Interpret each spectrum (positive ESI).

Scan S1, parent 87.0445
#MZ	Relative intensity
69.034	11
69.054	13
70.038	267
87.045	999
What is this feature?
Best ion formula, uncertain: C4H7O2+. Another ion of the same compound would help confirm this. Observed at 465 s. CE 35.

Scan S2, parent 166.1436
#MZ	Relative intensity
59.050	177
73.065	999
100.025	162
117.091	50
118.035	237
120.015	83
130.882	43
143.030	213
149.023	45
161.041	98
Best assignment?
Likely formula C7H16O3 ([M+NH4]+, ion C7H20NO3+). Class: Organooxygen compounds. Estimated probability 0.82. Observed at 1311 s. CE 35.
Possible structures for C7H16O3 [M+NH4]+ (probability): 1-(1-methoxypropan-2-yloxy)propan-2-ol, COCC(C)OCC(C)O 20%; none of these 80%
Peaks: 117.091 C6H13O2+ (loss of CH7NO); 73.065 C4H9O+ (loss of C3H11NO2); 59.050 C3H7O+

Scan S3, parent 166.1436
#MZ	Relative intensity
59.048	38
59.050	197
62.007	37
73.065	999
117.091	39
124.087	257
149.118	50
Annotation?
Likely formula C7H16O3 ([M+NH4]+, ion C7H20NO3+). Estimated probability 0.76. Observed at 1594 s. CE 35.
Peaks: 149.118 C7H17O3+ (loss of NH3); 73.065 C4H9O+ (loss of C3H11NO2); 59.050 C3H7O+

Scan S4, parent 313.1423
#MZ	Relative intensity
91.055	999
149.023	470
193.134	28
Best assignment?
Likely Benzyl butyl phthalate, CCCCOC(=O)c1ccccc1C(=O)OCc1ccccc1 or a close isomer (C19H20O4, [M+H]+). Class: Benzene and substituted derivatives. Estimated probability 0.86. Observed at 453 s. CE 35.
Possible structures for C19H20O4 [M+H]+ (probability): Benzyl butyl phthalate, CCCCOC(=O)c1ccccc1C(=O)OCc1ccccc1 86%; none of these 14%
Peaks: 149.023 C8H5O3+; 91.055 C7H7+

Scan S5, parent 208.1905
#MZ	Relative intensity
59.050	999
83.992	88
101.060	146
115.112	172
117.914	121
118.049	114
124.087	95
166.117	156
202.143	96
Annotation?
Likely formula C10H22O3 ([M+NH4]+, ion C10H26NO3+). Class: Organooxygen compounds. A better scan would help confirm this. Estimated probability 0.88. Observed at 1467 s. CE 35.
Peaks: 115.112 C7H15O+ (loss of C3H11NO2); 101.060 C5H9O2+; 59.050 C3H7O+

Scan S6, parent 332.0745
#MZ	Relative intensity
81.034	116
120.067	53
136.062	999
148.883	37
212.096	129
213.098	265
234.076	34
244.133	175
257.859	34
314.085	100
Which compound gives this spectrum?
[M+H]+ of C10H14N5O6P; best candidate, uncertain: Deoxyadenosine monophosphate, Nc1ncnc2c1ncn2C1CC(O)C(COP(=O)(O)O)O1. Estimated probability 0.67. The spectrum may be mixed. Observed at 401 s. CE 35.
Possible structures for C10H14N5O6P [M+H]+ (probability): Deoxyadenosine monophosphate, Nc1ncnc2c1ncn2C1CC(O)C(COP(=O)(O)O)O1 67%; Nc1ncc2ncn(C3CC(O)C(COP(=O)(O)O)O3)c2n1 3%; none of these 30%
Peaks: 213.098 C8H13N4O3+; 136.062 C5H6N5+; 120.067 C4H10NO3+; 81.034 C5H5O+

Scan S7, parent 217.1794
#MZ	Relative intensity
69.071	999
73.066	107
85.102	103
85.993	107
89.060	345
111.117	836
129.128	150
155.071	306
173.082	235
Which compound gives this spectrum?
Likely formula C12H24O3 ([M+H]+, ion C12H25O3+). Estimated probability 0.90. Observed at 1267 s. CE 35.
Possible structures for C12H24O3 [M+H]+ (probability): CC(C)C(=O)OCC(C)(C)C(O)C(C)C 32%; CCCCCC(O)CCOC(=O)C(C)C (in silico) 4%; Propanoic acid, 2-methyl-, 2-ethyl-3-hydroxyhexyl ester, CCCC(O)C(CC)COC(=O)C(C)C 4%; (2-ethyl-5-hydroxyhexyl) 2-methylpropanoate, CCC(CCC(C)O)COC(=O)C(C)C 4%; none of these 56%
Peaks: 129.128 C8H17O+ (loss of C4H8O2); 111.117 C8H15+; 85.102 C6H13+; 73.066 C4H9O+; 69.071 C5H9+

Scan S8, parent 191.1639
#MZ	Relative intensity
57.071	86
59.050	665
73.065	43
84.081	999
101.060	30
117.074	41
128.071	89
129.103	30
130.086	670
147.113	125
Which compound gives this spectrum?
Small ions: 59.050 C3H7O+, 57.071 C4H9+. Formula: undetermined. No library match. The spectrum may be mixed. Observed at 722 s. CE 35.

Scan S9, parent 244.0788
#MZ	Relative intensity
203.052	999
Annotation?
Candidate ion formulas, none certain: C14H14NOS+, score 0.49. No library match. Observed at 540 s. CE 35.

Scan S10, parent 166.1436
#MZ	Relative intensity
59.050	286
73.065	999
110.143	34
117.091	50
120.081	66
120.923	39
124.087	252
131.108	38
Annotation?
Likely formula C7H16O3 ([M+NH4]+, ion C7H20NO3+). Class: Organooxygen compounds. Estimated probability 0.78. Observed at 1492 s. CE 35.
Peaks: 117.091 C6H13O2+ (loss of CH7NO); 73.065 C4H9O+ (loss of C3H11NO2); 59.050 C3H7O+

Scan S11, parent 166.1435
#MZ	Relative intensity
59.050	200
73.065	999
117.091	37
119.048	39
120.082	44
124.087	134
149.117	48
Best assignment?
Likely formula C7H16O3 ([M+NH4]+, ion C7H20NO3+). Estimated probability 0.78. Observed at 1414 s. CE 35.
Peaks: 149.117 C7H17O3+ (loss of NH3); 73.065 C4H9O+ (loss of C3H11NO2); 59.050 C3H7O+

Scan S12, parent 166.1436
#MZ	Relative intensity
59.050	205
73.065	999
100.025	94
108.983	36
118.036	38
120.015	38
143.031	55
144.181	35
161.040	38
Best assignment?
Likely formula C7H16O3 ([M+NH4]+, ion C7H20NO3+). Class: Organooxygen compounds. Estimated probability 0.82. Observed at 1035 s. CE 35.
Possible structures for C7H16O3 [M+NH4]+ (probability): 1-(1-methoxypropan-2-yloxy)propan-2-ol, COCC(C)OCC(C)O 20%; none of these 80%
Peaks: 73.065 C4H9O+ (loss of C3H11NO2); 59.050 C3H7O+

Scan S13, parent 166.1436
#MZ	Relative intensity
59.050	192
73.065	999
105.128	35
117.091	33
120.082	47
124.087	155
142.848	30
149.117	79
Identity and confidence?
Likely formula C7H16O3 ([M+NH4]+, ion C7H20NO3+). Class: Organooxygen compounds. Estimated probability 0.78. Observed at 1442 s. CE 35.
Peaks: 149.117 C7H17O3+ (loss of NH3); 73.065 C4H9O+ (loss of C3H11NO2); 59.050 C3H7O+

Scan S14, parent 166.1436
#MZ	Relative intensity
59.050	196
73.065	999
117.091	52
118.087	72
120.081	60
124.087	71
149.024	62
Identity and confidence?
Likely formula C7H16O3 ([M+NH4]+, ion C7H20NO3+). Class: Organooxygen compounds. Estimated probability 0.77. Observed at 684 s. CE 35.
Peaks: 117.091 C6H13O2+ (loss of CH7NO); 73.065 C4H9O+ (loss of C3H11NO2); 59.050 C3H7O+

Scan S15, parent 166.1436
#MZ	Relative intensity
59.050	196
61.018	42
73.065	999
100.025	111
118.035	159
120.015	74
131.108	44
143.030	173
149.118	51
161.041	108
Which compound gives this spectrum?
Likely formula C7H16O3 ([M+NH4]+, ion C7H20NO3+). Class: Organooxygen compounds. Estimated probability 0.82. Observed at 1284 s. CE 35.
Possible structures for C7H16O3 [M+NH4]+ (probability): 1-(1-methoxypropan-2-yloxy)propan-2-ol, COCC(C)OCC(C)O 20%; none of these 80%
Peaks: 149.118 C7H17O3+ (loss of NH3); 131.108 C7H15O2+ (loss of H2O + NH3); 73.065 C4H9O+ (loss of C3H11NO2); 59.050 C3H7O+

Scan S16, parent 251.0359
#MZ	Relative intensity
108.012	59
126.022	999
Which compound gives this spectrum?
Best ion formula, uncertain: C4H15N2O6S2+. Estimated probability 0.87. Observed at 462 s. CE 35.
Peaks: 126.022 C2H8NO3S+; 108.012 C2H6NO2S+

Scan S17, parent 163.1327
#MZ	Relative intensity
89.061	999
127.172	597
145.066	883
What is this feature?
Likely formula C8H18O3 ([M+H]+, ion C8H19O3+). The spectrum may be mixed. Observed at 1049 s. CE 35.

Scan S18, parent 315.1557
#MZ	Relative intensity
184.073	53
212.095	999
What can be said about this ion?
Formula: undetermined. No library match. Observed at 477 s. CE 35.

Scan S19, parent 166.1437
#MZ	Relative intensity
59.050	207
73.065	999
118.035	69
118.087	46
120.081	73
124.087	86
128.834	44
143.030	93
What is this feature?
Likely formula C7H16O3 ([M+NH4]+, ion C7H20NO3+). Estimated probability 0.77. Observed at 787 s. CE 35.
Peaks: 73.065 C4H9O+ (loss of C3H11NO2); 59.050 C3H7O+

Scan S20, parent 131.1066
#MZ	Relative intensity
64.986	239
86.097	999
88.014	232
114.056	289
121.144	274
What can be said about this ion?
Small ions: 86.097 C5H12N+. Formula: undetermined. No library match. Observed at 130 s. CE 35.

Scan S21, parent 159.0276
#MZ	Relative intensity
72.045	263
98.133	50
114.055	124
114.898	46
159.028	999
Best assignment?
Composition C5H4N4NaO+; not identified further. Another ion of the same compound would help confirm this. Observed at 266 s. CE 35.

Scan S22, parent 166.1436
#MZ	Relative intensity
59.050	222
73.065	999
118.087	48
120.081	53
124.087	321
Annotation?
Likely formula C7H16O3 ([M+NH4]+, ion C7H20NO3+). Class: Organooxygen compounds. Estimated probability 0.78. Observed at 1643 s. CE 35.
Peaks: 73.065 C4H9O+ (loss of C3H11NO2); 59.050 C3H7O+

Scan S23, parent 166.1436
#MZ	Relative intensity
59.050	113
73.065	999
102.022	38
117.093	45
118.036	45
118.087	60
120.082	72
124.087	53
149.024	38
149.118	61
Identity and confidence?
Likely formula C7H16O3 ([M+NH4]+, ion C7H20NO3+). Class: Organooxygen compounds. Estimated probability 0.75. Observed at 652 s. CE 35.
Peaks: 149.118 C7H17O3+ (loss of NH3); 73.065 C4H9O+ (loss of C3H11NO2); 59.050 C3H7O+

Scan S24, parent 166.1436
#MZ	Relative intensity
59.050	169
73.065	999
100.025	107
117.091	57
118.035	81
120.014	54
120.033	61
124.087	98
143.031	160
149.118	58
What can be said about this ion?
Likely formula C7H16O3 ([M+NH4]+, ion C7H20NO3+). Class: Organooxygen compounds. Estimated probability 0.74. Observed at 932 s. CE 35.
Peaks: 149.118 C7H17O3+ (loss of NH3); 117.091 C6H13O2+ (loss of CH7NO); 73.065 C4H9O+ (loss of C3H11NO2); 59.050 C3H7O+

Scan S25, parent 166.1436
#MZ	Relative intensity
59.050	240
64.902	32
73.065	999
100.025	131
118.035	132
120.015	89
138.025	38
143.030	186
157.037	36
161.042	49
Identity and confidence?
Likely formula C7H16O3 ([M+NH4]+, ion C7H20NO3+). Class: Organooxygen compounds. Estimated probability 0.82. Observed at 1362 s. CE 35.
Possible structures for C7H16O3 [M+NH4]+ (probability): 1-(1-methoxypropan-2-yloxy)propan-2-ol, COCC(C)OCC(C)O 20%; none of these 80%
Peaks: 73.065 C4H9O+ (loss of C3H11NO2); 59.050 C3H7O+

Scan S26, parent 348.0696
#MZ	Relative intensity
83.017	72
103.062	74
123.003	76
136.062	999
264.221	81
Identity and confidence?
Likely formula C10H14N5O7P ([M+H]+, ion C10H15N5O7P+). Estimated probability 0.75. Observed at 631 s. CE 35.
Possible structures for C10H14N5O7P [M+H]+ (probability): 2'-Adenylic acid, Nc1ncnc2c1ncn2C1OC(CO)C(O)C1OP(=O)(O)O 30%; 3'-AMP, Nc1ncnc2c1ncn2C1OC(CO)C(OP(=O)(O)O)C1O 4%; adenosine 5'-monophosphate, Nc1ncnc2c1ncn2C1OC(COP(=O)(O)O)C(O)C1O 4%; none of these 62%
Peaks: 136.062 C5H6N5+

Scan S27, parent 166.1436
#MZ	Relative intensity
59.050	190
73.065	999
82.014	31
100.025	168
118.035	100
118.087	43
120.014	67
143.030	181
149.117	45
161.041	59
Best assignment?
Likely formula C7H16O3 ([M+NH4]+, ion C7H20NO3+). Class: Organooxygen compounds. Estimated probability 0.82. Observed at 1188 s. CE 35.
Possible structures for C7H16O3 [M+NH4]+ (probability): 1-(1-methoxypropan-2-yloxy)propan-2-ol, COCC(C)OCC(C)O 20%; none of these 80%
Peaks: 149.117 C7H17O3+ (loss of NH3); 73.065 C4H9O+ (loss of C3H11NO2); 59.050 C3H7O+

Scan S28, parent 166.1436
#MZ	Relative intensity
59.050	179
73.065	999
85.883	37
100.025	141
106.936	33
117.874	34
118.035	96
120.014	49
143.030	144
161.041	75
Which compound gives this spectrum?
Likely formula C7H16O3 ([M+NH4]+, ion C7H20NO3+). Estimated probability 0.82. Observed at 1236 s. CE 35.
Possible structures for C7H16O3 [M+NH4]+ (probability): 1-(1-methoxypropan-2-yloxy)propan-2-ol, COCC(C)OCC(C)O 20%; none of these 80%
Peaks: 73.065 C4H9O+ (loss of C3H11NO2); 59.050 C3H7O+

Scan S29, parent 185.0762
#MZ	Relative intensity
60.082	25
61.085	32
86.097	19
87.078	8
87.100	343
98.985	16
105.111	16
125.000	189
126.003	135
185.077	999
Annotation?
Composition C5H15NO4P+; not identified further. What was isolated is the M+1 isotope of that ion. Observed at 495 s. CE 35.

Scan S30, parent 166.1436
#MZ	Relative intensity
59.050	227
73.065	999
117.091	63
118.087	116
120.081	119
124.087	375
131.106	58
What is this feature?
Likely formula C7H16O3 ([M+NH4]+, ion C7H20NO3+). Class: Organooxygen compounds. Estimated probability 0.77. Observed at 1674 s. CE 35.
Peaks: 131.106 C7H15O2+ (loss of H2O + NH3); 117.091 C6H13O2+ (loss of CH7NO); 73.065 C4H9O+ (loss of C3H11NO2); 59.050 C3H7O+

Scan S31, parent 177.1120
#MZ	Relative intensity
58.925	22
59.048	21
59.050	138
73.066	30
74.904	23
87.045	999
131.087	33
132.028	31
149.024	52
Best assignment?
Likely formula C8H16O4 ([M+H]+, ion C8H17O4+). Estimated probability 0.89. Observed at 1087 s. CE 35.
Peaks: 87.045 C4H7O2+ (loss of C4H10O2); 59.050 C3H7O+

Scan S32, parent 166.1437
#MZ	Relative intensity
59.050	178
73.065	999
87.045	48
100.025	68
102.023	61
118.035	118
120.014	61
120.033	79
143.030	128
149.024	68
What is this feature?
Likely formula C7H16O3 ([M+NH4]+, ion C7H20NO3+). Class: Organooxygen compounds. Estimated probability 0.81. Observed at 956 s. CE 35.
Possible structures for C7H16O3 [M+NH4]+ (probability): 1-(1-methoxypropan-2-yloxy)propan-2-ol, COCC(C)OCC(C)O 20%; none of these 80%
Peaks: 73.065 C4H9O+ (loss of C3H11NO2); 59.050 C3H7O+

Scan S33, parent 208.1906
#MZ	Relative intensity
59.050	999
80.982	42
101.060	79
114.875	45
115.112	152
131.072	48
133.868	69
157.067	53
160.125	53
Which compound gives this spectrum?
Likely formula C10H22O3 ([M+NH4]+, ion C10H26NO3+). Class: Organooxygen compounds. A better scan would help confirm this. Estimated probability 0.89. Observed at 1192 s. CE 35.
Peaks: 115.112 C7H15O+ (loss of C3H11NO2); 101.060 C5H9O2+; 59.050 C3H7O+

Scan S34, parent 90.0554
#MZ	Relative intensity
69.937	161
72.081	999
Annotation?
Best ion formula, uncertain: C3H8NO2+. Possibly formed in the source. Some main peaks are unassigned, so the spectrum may be mixed. Observed at 617 s. CE 35.

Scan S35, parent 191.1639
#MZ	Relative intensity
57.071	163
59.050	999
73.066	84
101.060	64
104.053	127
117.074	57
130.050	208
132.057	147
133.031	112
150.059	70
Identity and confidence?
Likely formula C10H22O3 ([M+H]+, ion C10H23O3+). Class: Organooxygen compounds. Estimated probability 0.87. Observed at 288 s. CE 35.
Possible structures for C10H22O3 [M+H]+ (probability): 1-(1-butoxypropan-2-yloxy)propan-2-ol, CCCCOCC(C)OCC(C)O 11%; 3-(3-butoxypropoxy)propan-1-ol, CCCCOCCCOCCCO (in silico) 4%; none of these 85%
Peaks: 101.060 C5H9O2+ (loss of C5H14O); 73.066 C4H9O+; 59.050 C3H7O+; 57.071 C4H9+

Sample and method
Organism: Mus musculus
Instrument: Thermo Q Exactive Orbitrap
Preparation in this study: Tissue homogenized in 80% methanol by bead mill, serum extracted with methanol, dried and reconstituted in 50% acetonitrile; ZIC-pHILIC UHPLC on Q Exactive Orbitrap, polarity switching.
Treatment: 13C-glucose infusion of dam for 3 hours
Material: fetal brain
Genotype: Akita diabetic dam
Health: diabetic pregnancy (hyperglycemic)
Time: embryonic day 18
Title: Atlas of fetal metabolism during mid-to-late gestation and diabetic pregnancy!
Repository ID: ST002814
